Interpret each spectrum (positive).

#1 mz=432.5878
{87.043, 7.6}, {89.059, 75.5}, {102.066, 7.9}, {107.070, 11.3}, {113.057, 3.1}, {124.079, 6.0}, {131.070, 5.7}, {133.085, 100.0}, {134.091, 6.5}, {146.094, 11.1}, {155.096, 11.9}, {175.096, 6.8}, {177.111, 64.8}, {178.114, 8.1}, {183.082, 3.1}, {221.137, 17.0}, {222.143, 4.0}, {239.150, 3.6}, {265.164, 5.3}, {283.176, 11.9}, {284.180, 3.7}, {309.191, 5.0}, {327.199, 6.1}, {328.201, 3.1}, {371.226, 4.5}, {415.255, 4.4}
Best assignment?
Fragments with one fitting formula: 89.059 C4H9O2+, 87.043 C4H7O2+. It comes off at 3.7 min.

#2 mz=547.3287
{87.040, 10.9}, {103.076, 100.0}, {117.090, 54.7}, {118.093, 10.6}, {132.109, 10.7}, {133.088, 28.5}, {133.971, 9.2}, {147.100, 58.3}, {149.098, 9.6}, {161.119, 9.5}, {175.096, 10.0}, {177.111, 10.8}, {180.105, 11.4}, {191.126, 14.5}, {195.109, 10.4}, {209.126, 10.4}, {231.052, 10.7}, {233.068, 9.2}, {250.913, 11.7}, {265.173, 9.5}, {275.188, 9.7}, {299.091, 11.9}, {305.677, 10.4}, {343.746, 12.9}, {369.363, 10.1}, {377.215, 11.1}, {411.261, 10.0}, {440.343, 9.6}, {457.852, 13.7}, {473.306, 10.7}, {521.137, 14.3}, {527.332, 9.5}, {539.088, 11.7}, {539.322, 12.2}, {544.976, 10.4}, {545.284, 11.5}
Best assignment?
Ion formula probably C24H51O13+. This scan alone may not settle the call. Much of the strong signal is not assigned to this ion. It comes off at 4.5 min.

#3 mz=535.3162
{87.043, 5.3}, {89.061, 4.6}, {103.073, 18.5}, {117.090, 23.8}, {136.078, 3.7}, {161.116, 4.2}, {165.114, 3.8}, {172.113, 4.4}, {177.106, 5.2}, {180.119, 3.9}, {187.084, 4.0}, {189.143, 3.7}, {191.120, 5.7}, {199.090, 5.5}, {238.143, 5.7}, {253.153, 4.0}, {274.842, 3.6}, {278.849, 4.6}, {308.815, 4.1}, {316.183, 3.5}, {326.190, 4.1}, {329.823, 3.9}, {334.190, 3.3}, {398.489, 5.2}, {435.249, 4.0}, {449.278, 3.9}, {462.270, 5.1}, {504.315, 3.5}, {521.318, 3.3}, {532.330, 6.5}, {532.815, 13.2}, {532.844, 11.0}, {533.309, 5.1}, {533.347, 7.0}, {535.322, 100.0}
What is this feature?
Fragments with one fitting formula: 89.061 C4H9O2+, 87.043 C4H7O2+. It comes off at 5.1 min.

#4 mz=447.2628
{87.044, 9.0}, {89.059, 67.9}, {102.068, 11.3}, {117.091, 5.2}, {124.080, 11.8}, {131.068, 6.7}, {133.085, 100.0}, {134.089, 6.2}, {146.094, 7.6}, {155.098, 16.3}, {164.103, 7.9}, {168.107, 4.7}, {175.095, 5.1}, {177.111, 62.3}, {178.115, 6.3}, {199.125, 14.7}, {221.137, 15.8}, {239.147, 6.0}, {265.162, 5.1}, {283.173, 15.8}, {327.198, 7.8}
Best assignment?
Fragments with one fitting formula: 89.059 C4H9O2+, 87.044 C4H7O2+. It comes off at 3.7 min.

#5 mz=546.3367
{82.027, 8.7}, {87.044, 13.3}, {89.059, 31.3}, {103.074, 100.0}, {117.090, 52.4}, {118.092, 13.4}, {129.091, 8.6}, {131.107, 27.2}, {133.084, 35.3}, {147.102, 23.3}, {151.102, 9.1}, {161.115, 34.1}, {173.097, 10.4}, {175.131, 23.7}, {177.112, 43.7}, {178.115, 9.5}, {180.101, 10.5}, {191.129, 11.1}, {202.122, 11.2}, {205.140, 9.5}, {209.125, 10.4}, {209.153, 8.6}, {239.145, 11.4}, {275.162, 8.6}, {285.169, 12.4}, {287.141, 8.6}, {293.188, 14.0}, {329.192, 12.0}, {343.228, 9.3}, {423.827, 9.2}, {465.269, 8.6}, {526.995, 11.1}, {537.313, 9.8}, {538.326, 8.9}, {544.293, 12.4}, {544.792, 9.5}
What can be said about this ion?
Fragments with one fitting formula: 89.059 C4H9O2+, 87.044 C4H7O2+. It comes off at 5.1 min.

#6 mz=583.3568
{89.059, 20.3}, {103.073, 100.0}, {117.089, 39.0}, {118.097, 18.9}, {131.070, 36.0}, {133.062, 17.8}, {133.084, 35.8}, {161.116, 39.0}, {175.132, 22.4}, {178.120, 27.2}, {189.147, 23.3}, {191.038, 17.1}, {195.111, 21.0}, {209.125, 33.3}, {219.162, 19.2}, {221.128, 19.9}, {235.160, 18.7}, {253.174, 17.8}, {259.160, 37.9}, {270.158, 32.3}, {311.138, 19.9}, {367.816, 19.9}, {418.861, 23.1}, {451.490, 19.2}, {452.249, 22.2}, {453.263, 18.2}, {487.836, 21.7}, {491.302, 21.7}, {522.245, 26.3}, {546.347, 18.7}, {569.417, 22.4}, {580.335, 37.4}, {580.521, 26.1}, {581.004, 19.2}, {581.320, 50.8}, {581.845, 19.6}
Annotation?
Fragments with one fitting formula: 118.097 C4H12N3O+, 89.059 C4H9O2+. It comes off at 4.9 min.

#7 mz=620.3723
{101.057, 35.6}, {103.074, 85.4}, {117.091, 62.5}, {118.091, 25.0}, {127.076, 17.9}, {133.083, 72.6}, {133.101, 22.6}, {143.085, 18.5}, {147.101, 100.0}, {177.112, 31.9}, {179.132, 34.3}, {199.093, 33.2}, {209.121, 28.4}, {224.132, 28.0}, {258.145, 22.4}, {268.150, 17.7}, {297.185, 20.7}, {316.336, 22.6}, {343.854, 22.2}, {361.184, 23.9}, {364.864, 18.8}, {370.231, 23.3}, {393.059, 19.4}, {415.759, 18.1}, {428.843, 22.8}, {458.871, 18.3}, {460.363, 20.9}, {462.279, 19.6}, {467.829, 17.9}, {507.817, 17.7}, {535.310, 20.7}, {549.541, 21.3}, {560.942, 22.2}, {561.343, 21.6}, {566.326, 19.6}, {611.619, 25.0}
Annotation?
Ion formula probably C30H54NO12+. This scan alone may not settle the call. It comes off at 4.7 min.
Assigned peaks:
  566.326 C30H48NO9+ loss of 3 H2O
  535.310 C26H47O11+ loss of C4H7NO
  460.363 C25H50NO6+
  361.184 C17H29O8+
  297.185 C20H25O2+
  177.112 C8H17O4+
  147.101 C7H15O3+
  143.085 C11H11+
  133.101 C10H13+
  127.076 C7H11O2+
  117.091 C6H13O2+
  103.074 C5H11O2+

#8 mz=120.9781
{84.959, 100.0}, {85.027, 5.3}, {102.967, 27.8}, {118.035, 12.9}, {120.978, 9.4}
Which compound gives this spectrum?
Reads as inorganic or metal-containing ion. This scan alone may not settle the call. It comes off at 5.0 min.

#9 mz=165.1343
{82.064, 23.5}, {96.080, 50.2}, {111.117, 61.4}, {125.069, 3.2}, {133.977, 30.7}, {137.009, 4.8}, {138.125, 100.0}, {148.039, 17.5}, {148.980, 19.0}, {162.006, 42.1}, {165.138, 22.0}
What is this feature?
Mass differences fit HCN to 138.125. It comes off at 4.3 min.

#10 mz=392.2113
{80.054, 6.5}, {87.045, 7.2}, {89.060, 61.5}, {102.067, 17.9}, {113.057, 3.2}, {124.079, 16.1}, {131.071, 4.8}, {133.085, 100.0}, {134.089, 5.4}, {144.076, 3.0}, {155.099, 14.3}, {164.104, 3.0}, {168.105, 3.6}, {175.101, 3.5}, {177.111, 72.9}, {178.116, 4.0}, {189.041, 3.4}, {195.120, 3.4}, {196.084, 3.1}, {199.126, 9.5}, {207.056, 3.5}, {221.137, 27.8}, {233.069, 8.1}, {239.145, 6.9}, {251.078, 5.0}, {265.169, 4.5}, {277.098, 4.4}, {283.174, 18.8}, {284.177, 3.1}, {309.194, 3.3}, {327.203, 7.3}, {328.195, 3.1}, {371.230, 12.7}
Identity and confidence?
Fragments with one fitting formula: 89.060 C4H9O2+, 87.045 C4H7O2+. It comes off at 3.6 min.

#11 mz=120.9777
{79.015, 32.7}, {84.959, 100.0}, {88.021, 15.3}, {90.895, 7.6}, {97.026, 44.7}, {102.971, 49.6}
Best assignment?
Reads as inorganic or metal-containing ion. It comes off at 4.2 min.

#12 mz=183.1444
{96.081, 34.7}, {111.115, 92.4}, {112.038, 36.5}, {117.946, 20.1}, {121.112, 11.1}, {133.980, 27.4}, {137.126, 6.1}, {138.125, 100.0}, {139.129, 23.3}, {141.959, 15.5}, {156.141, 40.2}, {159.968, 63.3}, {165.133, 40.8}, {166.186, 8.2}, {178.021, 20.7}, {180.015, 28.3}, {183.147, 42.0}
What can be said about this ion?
Mass differences fit H2O to 165.133. It comes off at 4.3 min.

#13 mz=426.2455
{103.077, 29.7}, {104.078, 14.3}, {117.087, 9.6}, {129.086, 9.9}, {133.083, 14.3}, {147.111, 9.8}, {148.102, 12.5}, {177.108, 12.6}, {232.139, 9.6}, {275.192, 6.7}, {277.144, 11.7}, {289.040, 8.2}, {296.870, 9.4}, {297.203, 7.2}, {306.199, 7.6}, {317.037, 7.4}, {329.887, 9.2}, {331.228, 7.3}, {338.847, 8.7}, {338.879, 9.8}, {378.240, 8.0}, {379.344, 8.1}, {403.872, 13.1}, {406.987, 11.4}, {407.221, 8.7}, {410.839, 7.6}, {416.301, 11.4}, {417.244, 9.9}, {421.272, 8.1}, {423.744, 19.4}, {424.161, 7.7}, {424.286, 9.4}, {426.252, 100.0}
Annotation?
Mass differences fit CH4S to 378.240, C5H7NO3 to 297.203. Fragments with one fitting formula: 147.111 C6H15N2O2+. It comes off at 4.4 min.

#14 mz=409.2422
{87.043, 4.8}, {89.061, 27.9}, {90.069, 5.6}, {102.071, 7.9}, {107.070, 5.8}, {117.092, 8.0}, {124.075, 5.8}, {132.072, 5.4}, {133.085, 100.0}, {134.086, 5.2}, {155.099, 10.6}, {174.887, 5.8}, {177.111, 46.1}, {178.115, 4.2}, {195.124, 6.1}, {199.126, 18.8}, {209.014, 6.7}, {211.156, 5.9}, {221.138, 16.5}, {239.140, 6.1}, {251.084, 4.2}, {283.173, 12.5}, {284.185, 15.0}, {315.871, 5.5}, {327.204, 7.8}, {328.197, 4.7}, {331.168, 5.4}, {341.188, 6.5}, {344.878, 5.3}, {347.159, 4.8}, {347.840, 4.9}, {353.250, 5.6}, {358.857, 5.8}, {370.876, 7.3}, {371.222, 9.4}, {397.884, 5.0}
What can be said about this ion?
Tentatively C#CCOCCOCCOCCOCCOCCOCCOCCOCCO or a related isomer (C19H36O9, [M+H]+). It comes off at 3.6 min.
Possible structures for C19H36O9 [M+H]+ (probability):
  C#CCOCCOCCOCCOCCOCCOCCOCCOCCO, p=40%
  other, p=60%
Assigned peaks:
  353.250 C17H37O7+ loss of C2O2
  327.204 C14H31O8+ loss of C5H6O
  283.173 C12H27O7+
  221.138 C10H21O5+
  195.124 C8H19O5+
  177.111 C8H17O4+
  133.085 C6H13O3+
  117.092 C6H13O2+
  107.070 C4H11O3+
  89.061 C4H9O2+
  87.043 C4H7O2+

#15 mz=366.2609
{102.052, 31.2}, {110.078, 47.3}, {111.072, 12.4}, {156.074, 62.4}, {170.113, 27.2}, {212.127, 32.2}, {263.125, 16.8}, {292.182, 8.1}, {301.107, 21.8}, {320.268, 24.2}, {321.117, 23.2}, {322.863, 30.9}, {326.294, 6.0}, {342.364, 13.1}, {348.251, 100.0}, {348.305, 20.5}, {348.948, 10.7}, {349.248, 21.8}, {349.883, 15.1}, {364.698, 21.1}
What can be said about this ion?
Ion formula probably C21H36NO4+. This scan alone may not settle the call. It comes off at 5.0 min.

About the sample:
Source: Homo sapiens
Instrument: maXis
Preparation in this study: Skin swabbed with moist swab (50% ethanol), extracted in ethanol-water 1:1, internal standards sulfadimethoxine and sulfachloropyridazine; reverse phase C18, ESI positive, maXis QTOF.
Sample metadata: extract: ethanol-water 1:1; method: C18 reverse phase, ESI positive, maXis; clinical group: healthy; material: facial skin swab
Project: Shiseido skin samples
Accession: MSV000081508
